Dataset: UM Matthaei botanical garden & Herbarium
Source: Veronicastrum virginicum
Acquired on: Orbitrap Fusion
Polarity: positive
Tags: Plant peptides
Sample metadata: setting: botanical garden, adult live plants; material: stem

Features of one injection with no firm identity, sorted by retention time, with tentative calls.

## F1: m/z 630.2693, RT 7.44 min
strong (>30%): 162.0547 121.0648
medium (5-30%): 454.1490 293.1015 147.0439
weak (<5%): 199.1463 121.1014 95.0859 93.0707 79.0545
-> Candidate ion formulas, none certain: C36H40NO9+ 0.45; C34H41NNaO9+ 0.10.

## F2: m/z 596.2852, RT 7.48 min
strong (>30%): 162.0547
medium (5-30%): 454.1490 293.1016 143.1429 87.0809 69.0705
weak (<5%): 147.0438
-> Candidate ion formulas, none certain: C33H42NO9+ 0.60. Under C33H42NO9+: fragments: 454.1490 C24H24NO8+, 293.1016 C15H17O6+, 162.0547 C9H8NO2+, 147.0438 C9H7O2+, 143.1429 C9H19O+, 87.0809 C5H11O+, 69.0705 C5H9+.

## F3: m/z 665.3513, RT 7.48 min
strong (>30%): 665.3494 [C33H54NaO12+ precursor] 497.2708 [C24H42NaO9+]
medium (5-30%): 647.4687 609.4001 553.3341 [C28H50NaO9+] 552.3324 [C30H48O9+•] 496.2663 353.2316 264.7195 184.0732 [C9H12O4+•] 109.1012 [C8H13+] 107.0857 [C8H11+] 95.0861 [C7H11+] 93.0703 [C7H9+]
weak (<5%): 325.6747 165.1910 161.1846 151.0745 [C9H11O2+] 133.1007 [C10H13+] 102.0349 87.8858
-> Best ion formula, uncertain: C33H54NaO12+. This scan alone may not settle the call. (p = 0.70)

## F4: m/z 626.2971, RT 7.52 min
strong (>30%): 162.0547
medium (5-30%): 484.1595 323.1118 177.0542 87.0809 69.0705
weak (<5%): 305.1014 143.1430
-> Low-mass fragments fit 87.0809 C5H11O+, 69.0705 C5H9+. Candidate ion formulas, none certain: C34H44NO10+ 0.44.

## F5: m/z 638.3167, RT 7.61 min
strong (>30%): 309.0966 [C15H17O7+] 163.0387 [C9H7O3+] 147.0439 [C9H7O2+]
medium (5-30%): 293.1015 [C15H17O6+]
weak (<5%): 223.1324 165.0545 149.0598 131.0493 95.0855
-> Best ion formula, uncertain: C32H48NO12+. (p = 0.63)

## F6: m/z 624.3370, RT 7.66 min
strong (>30%): 277.1065 [C15H17O5+] 131.0490 [C9H7O+]
medium (5-30%): 147.0439 [C9H7O2+]
weak (<5%): 606.4537 281.2490 148.0472
-> C32H50NO11+; most likely C32H46O11 as [M+NH4]+. No structure assigned. (p = 0.86)

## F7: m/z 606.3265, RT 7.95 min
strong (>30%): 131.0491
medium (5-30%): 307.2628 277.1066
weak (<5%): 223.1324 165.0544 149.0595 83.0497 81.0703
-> Candidate ion formulas, none certain: C32H48NO10+ 0.61. Top candidate: [M+NH4]+ of C32H44O10. Under C32H48NO10+: peaks explained: 307.2628 C20H35O2+, 277.1066 C15H17O5+, 165.0544 C9H9O3+, 149.0595 C9H9O2+, 131.0491 C9H7O+, 83.0497 C5H7O+.

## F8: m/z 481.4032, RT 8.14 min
strong (>30%): 481.4034 [C33H53O2+ precursor] 421.3030 203.1793 [C15H23+] 201.1634 [C15H21+] 175.1480 [C13H19+] 161.1322 [C12H17+] 149.1323 [C11H17+] 147.1167 [C11H15+] 135.1168 [C10H15+] 133.1011 [C10H13+] 125.0961 [C8H13O+] 123.1168 [C9H15+] 121.1012 [C9H13+] 109.1013 [C8H13+] 107.0858 [C8H11+] 95.0858 [C7H11+] 81.0703 [C6H9+]
medium (5-30%): 463.3948 [C33H51O+] 189.1636 [C14H21+] 187.1478 [C14H19+] 177.1634 [C13H21+] 173.1322 [C13H17+] 163.1478 [C12H19+] 159.1167 [C12H15+] 141.0908 [C8H13O2+] 119.0855 [C9H11+] 99.0443 [C5H7O2+] 93.0702 [C7H9+]
-> Ion formula C33H53O2+; adduct and structure open. Likely class: Prenol lipids. (p = 0.98)
